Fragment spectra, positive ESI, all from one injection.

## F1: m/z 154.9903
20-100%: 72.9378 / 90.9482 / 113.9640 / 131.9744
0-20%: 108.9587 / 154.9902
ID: Reads as inorganic or metal-containing ion. Confidence 0.80. RT = 3.2 min

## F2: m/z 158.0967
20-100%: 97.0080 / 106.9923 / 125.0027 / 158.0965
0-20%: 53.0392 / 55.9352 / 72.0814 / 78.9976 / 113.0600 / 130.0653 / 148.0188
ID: Ion formula probably C11H12N+. Possibly formed in the source. Much of the strong signal is not assigned to this ion. RT = 3.2 min

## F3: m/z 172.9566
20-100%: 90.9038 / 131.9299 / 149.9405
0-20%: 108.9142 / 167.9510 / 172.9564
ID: Reads as inorganic or metal-containing ion. Confidence 0.80. RT = 3.3 min

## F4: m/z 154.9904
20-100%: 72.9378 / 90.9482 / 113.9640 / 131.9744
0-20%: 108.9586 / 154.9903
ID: Reads as inorganic or metal-containing ion. Confidence 0.80. RT = 3.3 min

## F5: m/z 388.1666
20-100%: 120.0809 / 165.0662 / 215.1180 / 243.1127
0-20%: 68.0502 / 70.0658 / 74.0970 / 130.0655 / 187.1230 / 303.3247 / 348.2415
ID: Likely formula C23H21N3O3 ([M+H]+, ion C23H22N3O3+). Confidence 0.81. RT = 3.3 min.
Peaks: m/z 243.1127 C14H15N2O2+ | m/z 215.1180 C13H15N2O+ | m/z 187.1230 C12H15N2+ | m/z 165.0662 C8H9N2O2+ | m/z 130.0655 C9H8N+ | m/z 120.0809 C8H10N+ | m/z 74.0970 C4H12N+ | m/z 70.0658 C4H8N+ | m/z 68.0502 C4H6N+

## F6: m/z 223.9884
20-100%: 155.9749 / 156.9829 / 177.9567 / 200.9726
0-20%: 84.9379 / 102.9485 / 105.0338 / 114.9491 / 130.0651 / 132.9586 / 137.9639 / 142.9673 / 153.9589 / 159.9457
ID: Reads as inorganic or metal-containing ion. Confidence 0.80. RT = 3.3 min

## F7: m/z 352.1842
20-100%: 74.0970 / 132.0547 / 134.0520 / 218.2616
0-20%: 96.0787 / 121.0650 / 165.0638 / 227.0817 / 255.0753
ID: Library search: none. No confident formula. Low-mass fragments fit 121.0650 C8H9O+, 74.0970 C4H12N+. RT = 3.4 min

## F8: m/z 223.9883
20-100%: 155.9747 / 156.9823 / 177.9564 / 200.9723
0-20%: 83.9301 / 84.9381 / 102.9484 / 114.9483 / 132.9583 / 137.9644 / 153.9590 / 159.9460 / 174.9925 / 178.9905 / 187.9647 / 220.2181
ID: Reads as inorganic or metal-containing ion. Confidence 0.80. RT = 3.4 min

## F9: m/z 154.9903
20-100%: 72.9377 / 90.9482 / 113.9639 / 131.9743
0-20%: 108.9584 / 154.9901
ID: Reads as inorganic or metal-containing ion. Confidence 0.80. RT = 3.4 min

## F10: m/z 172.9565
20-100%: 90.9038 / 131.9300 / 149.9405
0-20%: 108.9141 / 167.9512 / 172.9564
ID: Reads as inorganic or metal-containing ion. Confidence 0.80. RT = 3.4 min

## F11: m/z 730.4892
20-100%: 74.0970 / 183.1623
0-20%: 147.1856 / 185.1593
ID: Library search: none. Tentative formulas, best first: C42H68NO9+ (score 0.49, explains 64%). Low-mass fragments fit 74.0970 C4H12N+. RT = 3.5 min

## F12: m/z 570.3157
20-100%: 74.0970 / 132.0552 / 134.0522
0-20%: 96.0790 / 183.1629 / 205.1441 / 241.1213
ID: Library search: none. Tentative formulas, best first: C27H50NNaO8P+ (score 0.53, explains 65%). If right, neutral C27H50NO8P, [M+Na]+. If C27H50NNaO8P+: peaks explained: 205.1441 C10H21O4+, 96.0790 C4H11NNa+, 74.0970 C4H12N+. RT = 3.5 min

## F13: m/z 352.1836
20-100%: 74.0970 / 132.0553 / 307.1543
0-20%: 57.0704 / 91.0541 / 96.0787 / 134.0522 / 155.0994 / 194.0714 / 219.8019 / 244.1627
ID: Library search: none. No confident formula. Low-mass fragments fit 91.0541 C7H7+, 74.0970 C4H12N+, 57.0704 C4H9+. RT = 3.5 min

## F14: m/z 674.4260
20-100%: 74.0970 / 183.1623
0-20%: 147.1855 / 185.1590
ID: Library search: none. Tentative formulas, best first: C38H60NO9+ (score 0.68, explains 69%). If right, neutral C38H59NO9, [M+H]+. Low-mass fragments fit 74.0970 C4H12N+. RT = 3.5 min

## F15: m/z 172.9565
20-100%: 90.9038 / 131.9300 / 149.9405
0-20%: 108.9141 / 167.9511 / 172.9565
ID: Reads as inorganic or metal-containing ion. Confidence 0.80. RT = 3.5 min

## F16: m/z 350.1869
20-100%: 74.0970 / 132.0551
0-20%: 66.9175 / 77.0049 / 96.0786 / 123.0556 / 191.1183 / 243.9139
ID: Ion formula probably C21H24N3O2+. Another ion of the same compound would help confirm this. Confidence 0.55. RT = 3.6 min.
Peaks: m/z 191.1183 C11H15N2O+ | m/z 132.0551 C7H6N3+ | m/z 123.0556 C6H7N2O+ | m/z 74.0970 C4H12N+

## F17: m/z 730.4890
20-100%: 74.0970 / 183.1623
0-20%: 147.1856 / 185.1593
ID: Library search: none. Tentative formulas, best first: C42H68NO9+ (score 0.60, explains 64%). If right, neutral C42H67NO9, [M+H]+. Low-mass fragments fit 74.0970 C4H12N+. RT = 3.6 min

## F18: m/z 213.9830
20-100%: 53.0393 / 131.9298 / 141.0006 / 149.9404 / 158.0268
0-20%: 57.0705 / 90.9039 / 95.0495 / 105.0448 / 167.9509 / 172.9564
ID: Reads as inorganic or metal-containing ion. A better scan would help confirm this. Confidence 0.78. RT = 3.6 min

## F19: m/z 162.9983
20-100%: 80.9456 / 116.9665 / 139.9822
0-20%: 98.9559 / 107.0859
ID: Reads as inorganic or metal-containing ion. Confidence 0.80. RT = 3.6 min

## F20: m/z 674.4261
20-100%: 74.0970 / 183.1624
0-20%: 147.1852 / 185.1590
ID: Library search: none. Tentative formulas, best first: C38H60NO9+ (score 0.60, explains 61%). If right, neutral C38H59NO9, [M+H]+. Low-mass fragments fit 74.0970 C4H12N+. RT = 3.6 min

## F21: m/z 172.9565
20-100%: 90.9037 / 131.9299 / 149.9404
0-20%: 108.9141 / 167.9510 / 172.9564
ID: Reads as inorganic or metal-containing ion. Confidence 0.80. RT = 3.6 min

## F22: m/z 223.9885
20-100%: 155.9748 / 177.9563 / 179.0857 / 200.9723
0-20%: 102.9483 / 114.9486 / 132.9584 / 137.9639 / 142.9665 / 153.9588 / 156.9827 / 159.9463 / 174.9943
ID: Reads as inorganic or metal-containing ion. Confidence 0.80. RT = 3.6 min

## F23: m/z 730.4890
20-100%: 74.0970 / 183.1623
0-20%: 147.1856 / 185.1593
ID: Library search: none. Tentative formulas, best first: C42H68NO9+ (score 0.60, explains 64%). If right, neutral C42H67NO9, [M+H]+. Low-mass fragments fit 74.0970 C4H12N+. RT = 3.7 min

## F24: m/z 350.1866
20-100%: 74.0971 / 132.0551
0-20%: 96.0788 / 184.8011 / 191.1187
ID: Ion formula probably C21H24N3O2+. Another ion of the same compound would help confirm this. Confidence 0.76. RT = 3.7 min.
Peaks: m/z 191.1187 C11H15N2O+ | m/z 132.0551 C7H6N3+ | m/z 74.0971 C4H12N+

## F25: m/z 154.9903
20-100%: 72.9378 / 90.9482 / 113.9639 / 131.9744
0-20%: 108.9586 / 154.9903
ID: Reads as inorganic or metal-containing ion. Confidence 0.80. RT = 3.7 min

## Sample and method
Organism: Bacillus subtilis
Treatment: sulfamethoxazole
Data set: ChemProp2-Xenobiotic Metabolism
